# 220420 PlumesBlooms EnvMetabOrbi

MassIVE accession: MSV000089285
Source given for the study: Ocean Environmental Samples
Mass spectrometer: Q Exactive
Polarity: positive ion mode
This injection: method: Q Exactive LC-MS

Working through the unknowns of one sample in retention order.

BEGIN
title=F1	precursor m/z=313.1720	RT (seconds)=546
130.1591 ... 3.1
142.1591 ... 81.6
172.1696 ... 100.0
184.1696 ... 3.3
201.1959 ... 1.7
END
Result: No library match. Formula: undetermined. By mass alone: 172.1696 C10H22NO+, 142.1591 C9H20N+.

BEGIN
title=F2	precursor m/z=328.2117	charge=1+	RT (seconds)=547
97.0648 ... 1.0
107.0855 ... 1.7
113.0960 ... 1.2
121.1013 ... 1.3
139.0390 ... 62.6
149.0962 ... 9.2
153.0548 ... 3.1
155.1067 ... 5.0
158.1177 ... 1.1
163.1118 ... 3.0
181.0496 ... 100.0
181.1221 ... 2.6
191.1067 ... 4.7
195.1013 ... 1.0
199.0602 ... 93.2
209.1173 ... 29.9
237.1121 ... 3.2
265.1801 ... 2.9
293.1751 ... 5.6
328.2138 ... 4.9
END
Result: Ion C17H30NO5+, likely [M+NH4]+ of C17H26O5; structure open.
Peaks: 328.2138: C17H30NO5+ (precursor); 293.1751: C17H25O4+ loss of H2O + NH3; 209.1173: C12H17O3+; 199.0602: C9H11O5+; 155.1067: C9H15O2+; 149.0962: C10H13O+; 139.0390: C7H7O3+

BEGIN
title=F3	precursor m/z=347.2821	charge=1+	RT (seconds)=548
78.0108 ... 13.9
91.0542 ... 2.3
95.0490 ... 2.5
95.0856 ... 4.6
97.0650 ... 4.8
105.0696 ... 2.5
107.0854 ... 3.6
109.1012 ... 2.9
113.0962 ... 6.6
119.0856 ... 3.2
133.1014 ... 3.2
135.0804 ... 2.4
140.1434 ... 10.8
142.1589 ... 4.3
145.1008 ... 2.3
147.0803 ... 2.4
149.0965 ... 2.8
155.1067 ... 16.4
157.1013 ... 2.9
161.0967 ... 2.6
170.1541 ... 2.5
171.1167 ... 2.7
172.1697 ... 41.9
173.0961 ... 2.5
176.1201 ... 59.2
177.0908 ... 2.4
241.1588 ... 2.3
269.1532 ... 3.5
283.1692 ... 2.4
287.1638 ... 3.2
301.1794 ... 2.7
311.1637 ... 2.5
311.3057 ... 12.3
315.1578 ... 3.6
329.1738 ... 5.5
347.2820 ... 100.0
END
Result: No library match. Formula: undetermined. Precursor loses HCl to 311.3057. By mass alone: 172.1697 C10H22NO+, 142.1589 C9H20N+, 140.1434 C9H18N+, 133.1014 C10H13+, 119.0856 C9H11+, 113.0962 C7H13O+, 107.0854 C8H11+, 97.0650 C6H9O+, 95.0856 C7H11+.

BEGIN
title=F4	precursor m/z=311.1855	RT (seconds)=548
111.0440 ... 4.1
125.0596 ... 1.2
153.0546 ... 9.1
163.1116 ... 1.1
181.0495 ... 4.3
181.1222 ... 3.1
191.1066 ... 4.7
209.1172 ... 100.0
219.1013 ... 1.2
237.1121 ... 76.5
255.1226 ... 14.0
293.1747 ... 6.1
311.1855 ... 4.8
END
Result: Best ion formula, uncertain: C17H27O5+.
Peaks: 311.1855: C17H27O5+ (precursor); 293.1747: C17H25O4+ loss of H2O; 255.1226: C13H19O5+ loss of C4H8; 237.1121: C13H17O4+ loss of C4H10O; 209.1172: C12H17O3+; 191.1066: C12H15O2+; 181.0495: C9H9O4+; 153.0546: C8H9O3+; 111.0440: C6H7O2+

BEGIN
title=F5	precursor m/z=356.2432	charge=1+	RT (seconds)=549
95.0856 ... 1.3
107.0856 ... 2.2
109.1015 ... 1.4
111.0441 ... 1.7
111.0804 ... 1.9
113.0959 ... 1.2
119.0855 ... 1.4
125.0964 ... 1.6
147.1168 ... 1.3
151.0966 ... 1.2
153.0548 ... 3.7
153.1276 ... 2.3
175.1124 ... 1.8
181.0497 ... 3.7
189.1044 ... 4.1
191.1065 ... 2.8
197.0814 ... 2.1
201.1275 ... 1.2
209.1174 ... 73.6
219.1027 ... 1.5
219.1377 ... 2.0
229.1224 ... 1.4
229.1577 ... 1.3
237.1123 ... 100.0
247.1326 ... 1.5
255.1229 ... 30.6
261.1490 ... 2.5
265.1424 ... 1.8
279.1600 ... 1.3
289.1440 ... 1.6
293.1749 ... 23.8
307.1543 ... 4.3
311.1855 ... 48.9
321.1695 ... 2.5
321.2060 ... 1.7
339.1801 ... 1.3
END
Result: Ion C19H34NO5+, likely [M+NH4]+ of C19H30O5; structure open.
Peaks: 311.1855: C17H27O5+ loss of C2H7N; 293.1749: C17H25O4+ loss of C2H9NO; 255.1229: C13H19O5+; 209.1174: C12H17O3+

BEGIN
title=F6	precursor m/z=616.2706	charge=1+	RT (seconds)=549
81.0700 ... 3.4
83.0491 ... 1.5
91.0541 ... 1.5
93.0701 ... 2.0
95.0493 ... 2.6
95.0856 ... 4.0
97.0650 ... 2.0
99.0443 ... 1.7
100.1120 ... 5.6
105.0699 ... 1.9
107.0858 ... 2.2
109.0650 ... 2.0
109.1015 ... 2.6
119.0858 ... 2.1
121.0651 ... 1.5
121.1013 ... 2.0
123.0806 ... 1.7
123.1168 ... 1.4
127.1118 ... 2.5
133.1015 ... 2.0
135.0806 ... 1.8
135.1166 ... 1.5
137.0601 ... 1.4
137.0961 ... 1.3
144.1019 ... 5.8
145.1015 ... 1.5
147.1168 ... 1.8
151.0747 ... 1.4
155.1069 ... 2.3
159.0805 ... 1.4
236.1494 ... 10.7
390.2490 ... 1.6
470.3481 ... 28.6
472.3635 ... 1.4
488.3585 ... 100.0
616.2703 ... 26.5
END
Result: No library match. Formula: undetermined. By mass alone: 144.1019 C7H14NO2+, 100.1120 C6H14N+.

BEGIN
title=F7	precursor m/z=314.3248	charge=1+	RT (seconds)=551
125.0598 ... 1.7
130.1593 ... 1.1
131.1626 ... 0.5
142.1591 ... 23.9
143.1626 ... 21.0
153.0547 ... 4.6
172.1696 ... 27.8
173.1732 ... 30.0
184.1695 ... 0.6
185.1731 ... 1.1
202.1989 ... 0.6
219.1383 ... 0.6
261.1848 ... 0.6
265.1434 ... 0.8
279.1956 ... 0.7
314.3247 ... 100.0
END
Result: Best ion formula, uncertain: C19H41N2O+. What was isolated is the M+1 isotope of that ion.

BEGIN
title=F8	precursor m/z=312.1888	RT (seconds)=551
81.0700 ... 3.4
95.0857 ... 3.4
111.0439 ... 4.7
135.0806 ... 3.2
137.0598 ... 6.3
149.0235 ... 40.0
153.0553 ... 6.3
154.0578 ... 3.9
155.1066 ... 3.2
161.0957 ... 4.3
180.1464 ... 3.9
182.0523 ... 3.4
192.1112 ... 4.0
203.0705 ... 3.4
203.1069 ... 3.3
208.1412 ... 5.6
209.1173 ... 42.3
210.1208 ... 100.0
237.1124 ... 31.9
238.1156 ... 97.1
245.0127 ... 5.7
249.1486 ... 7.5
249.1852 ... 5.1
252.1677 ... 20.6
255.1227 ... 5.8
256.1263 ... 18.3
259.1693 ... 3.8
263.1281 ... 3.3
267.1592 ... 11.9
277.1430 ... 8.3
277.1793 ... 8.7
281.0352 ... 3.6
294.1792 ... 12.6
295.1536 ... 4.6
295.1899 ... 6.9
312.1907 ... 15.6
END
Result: Best ion formula, uncertain: C17H27O5+. What was isolated is the M+1 isotope of that ion.

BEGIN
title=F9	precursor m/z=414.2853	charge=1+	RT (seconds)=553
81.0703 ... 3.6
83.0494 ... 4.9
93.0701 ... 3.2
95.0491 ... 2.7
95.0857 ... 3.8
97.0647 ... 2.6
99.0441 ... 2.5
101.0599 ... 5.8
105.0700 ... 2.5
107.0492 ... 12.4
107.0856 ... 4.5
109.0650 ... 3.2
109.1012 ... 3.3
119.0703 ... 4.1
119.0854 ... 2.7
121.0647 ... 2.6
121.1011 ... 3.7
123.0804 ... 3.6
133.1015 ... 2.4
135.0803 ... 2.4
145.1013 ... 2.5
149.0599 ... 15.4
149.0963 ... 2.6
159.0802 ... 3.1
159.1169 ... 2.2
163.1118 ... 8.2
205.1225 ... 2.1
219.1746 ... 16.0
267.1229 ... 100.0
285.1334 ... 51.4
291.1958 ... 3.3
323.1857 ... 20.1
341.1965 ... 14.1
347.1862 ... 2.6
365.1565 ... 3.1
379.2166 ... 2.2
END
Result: Ion formula C22H40NO6+; adduct and structure open. Some main peaks are unassigned, so the spectrum may be mixed.

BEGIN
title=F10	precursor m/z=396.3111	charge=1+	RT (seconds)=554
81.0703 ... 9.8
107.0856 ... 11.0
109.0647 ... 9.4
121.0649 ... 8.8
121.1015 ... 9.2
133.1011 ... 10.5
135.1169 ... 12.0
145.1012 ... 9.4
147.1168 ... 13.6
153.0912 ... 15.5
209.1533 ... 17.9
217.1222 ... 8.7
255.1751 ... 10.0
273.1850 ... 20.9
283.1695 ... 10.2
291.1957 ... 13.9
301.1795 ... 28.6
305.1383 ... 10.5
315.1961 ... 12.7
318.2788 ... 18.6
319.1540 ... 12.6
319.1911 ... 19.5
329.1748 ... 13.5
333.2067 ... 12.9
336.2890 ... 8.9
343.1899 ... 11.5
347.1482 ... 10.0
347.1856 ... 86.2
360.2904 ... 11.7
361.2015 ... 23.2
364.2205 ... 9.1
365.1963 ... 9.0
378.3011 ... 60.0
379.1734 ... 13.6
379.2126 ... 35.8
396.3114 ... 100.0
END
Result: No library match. Formula: undetermined. Precursor loses H2O to 378.3011, 2 H2O to 360.2904, C2H4O2 to 336.2890. By mass alone: 153.0912 C9H13O2+, 147.1168 C11H15+, 145.1012 C11H13+, 135.1169 C10H15+, 133.1011 C10H13+, 121.1015 C9H13+, 121.0649 C8H9O+, 109.0647 C7H9O+, 107.0856 C8H11+, 81.0703 C6H9+.

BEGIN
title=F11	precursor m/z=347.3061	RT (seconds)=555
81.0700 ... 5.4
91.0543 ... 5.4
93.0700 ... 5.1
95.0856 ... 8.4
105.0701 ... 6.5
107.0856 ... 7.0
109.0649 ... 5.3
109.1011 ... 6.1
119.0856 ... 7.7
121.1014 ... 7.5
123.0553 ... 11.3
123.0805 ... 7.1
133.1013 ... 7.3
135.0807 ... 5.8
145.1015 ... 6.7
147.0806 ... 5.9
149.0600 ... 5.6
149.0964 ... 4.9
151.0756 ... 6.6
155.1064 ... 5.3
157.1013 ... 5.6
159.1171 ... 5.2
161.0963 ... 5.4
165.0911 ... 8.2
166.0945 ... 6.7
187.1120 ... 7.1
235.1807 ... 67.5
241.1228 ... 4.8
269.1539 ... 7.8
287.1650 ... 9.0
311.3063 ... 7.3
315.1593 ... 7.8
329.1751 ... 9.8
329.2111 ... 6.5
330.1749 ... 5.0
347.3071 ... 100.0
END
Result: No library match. Formula candidates: C22H39N2O+ 0.21. By mass alone: 159.1171 C12H15+, 149.0964 C10H13O+, 145.1015 C11H13+, 135.0807 C9H11O+, 133.1013 C10H13+, 123.0805 C8H11O+, 123.0553 C6H7N2O+, 121.1014 C9H13+, 119.0856 C9H11+, 109.1011 C8H13+, 109.0649 C7H9O+, 107.0856 C8H11+, 105.0701 C8H9+, 95.0856 C7H11+, 93.0700 C7H9+, 91.0543 C7H7+, 81.0700 C6H9+.

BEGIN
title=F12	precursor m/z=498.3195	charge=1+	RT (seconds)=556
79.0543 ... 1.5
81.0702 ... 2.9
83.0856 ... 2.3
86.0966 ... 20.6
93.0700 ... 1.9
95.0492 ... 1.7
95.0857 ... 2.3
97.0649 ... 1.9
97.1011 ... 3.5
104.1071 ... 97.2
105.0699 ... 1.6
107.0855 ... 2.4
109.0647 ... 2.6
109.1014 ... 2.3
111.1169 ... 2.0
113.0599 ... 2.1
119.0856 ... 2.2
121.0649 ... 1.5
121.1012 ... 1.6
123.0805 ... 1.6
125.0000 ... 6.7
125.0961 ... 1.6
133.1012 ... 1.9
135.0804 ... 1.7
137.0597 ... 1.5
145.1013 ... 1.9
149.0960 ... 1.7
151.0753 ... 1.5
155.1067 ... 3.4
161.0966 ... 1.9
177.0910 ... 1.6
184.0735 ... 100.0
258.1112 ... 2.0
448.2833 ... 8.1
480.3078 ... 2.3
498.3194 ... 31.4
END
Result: Tentatively the lipid LPC 15:0;O (C23H48NO8P, [M+H]+).
Peaks: 498.3194: C23H49NO8P+ (precursor); 448.2833: C22H43NO6P+ loss of CH6O2; 184.0735: C5H15NO4P+; 125.0000: C2H6O4P+; 104.1071: C5H14NO+; 86.0966: C5H12N+

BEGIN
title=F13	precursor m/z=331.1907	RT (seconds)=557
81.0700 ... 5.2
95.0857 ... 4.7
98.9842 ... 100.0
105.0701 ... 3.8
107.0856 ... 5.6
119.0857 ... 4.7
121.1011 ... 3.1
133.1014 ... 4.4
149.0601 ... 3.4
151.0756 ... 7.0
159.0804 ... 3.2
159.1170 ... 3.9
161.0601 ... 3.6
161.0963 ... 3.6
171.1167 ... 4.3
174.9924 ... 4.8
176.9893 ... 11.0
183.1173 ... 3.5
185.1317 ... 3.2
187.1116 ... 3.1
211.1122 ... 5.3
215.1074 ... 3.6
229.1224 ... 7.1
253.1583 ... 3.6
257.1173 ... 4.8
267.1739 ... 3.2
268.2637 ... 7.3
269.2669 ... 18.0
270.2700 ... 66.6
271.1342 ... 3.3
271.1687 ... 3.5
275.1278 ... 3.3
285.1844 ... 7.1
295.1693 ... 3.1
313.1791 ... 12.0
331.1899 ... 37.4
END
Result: Ion formula C20H27O4+; adduct and structure open. Some main peaks are unassigned, so the spectrum may be mixed.

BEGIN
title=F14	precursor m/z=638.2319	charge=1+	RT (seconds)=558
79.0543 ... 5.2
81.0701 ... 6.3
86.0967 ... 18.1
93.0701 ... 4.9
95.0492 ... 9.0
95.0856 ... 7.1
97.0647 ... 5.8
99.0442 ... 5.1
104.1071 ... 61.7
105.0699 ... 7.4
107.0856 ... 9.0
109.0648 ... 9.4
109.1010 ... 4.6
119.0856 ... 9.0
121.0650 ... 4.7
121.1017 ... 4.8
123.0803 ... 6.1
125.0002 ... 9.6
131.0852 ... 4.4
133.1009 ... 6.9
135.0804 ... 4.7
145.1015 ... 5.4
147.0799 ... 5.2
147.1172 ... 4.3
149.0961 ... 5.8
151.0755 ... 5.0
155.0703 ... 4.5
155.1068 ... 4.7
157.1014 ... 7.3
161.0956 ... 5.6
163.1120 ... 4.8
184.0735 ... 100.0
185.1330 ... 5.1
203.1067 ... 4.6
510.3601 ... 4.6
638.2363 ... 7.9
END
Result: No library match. Formula candidates: C30H37N3NaO11+ 0.14. By mass alone: 157.1014 C12H13+, 151.0755 C9H11O2+, 149.0961 C10H13O+, 145.1015 C11H13+, 133.1009 C10H13+, 123.0803 C8H11O+, 119.0856 C9H11+, 109.0648 C7H9O+, 107.0856 C8H11+, 105.0699 C8H9+, 104.1071 C5H14NO+, 99.0442 C5H7O2+, 97.0647 C6H9O+, 95.0856 C7H11+, 95.0492 C6H7O+, 86.0967 C5H12N+, 81.0701 C6H9+, 79.0543 C6H7+. Possible markers: 104.1071 (choline).

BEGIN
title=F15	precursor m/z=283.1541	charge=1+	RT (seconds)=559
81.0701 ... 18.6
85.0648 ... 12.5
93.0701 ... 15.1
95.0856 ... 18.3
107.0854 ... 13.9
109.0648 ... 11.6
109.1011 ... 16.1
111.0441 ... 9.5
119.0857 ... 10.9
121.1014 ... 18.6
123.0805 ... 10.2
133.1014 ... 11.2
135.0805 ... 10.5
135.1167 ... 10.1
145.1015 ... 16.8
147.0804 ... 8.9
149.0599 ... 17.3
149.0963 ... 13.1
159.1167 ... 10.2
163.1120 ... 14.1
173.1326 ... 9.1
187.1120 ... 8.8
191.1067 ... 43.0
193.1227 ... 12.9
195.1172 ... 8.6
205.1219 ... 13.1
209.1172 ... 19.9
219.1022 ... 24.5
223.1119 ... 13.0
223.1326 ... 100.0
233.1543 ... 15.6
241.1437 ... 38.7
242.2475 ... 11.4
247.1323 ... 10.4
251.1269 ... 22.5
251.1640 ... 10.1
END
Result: Ion C15H23O5+, likely [M+H]+ of C15H22O5; structure open.
Peaks: 247.1323: C15H19O3+ loss of 2 H2O; 241.1437: C13H21O4+ loss of C2H2O; 223.1326: C13H19O3+ loss of C2H4O2; 219.1022: C13H15O3+ loss of C2H8O2; 209.1172: C12H17O3+ loss of C3H6O2; 205.1219: C13H17O2+ loss of C2H6O3; 193.1227: C12H17O2+ loss of C3H6O3; 191.1067: C12H15O2+ loss of C3H8O3; 187.1120: C13H15O+ loss of C2H8O4; 173.1326: C13H17+; 163.1120: C11H15O+; 159.1167: C12H15+; 149.0963: C10H13O+; 149.0599: C9H9O2+; 147.0804: C10H11O+; 145.1015: C11H13+; 135.1167: C10H15+; 135.0805: C9H11O+; 133.1014: C10H13+; 123.0805: C8H11O+; 121.1014: C9H13+; 119.0857: C9H11+; 111.0441: C6H7O2+; 109.1011: C8H13+; 109.0648: C7H9O+; 107.0854: C8H11+; 95.0856: C7H11+; 93.0701: C7H9+; 85.0648: C5H9O+; 81.0701: C6H9+
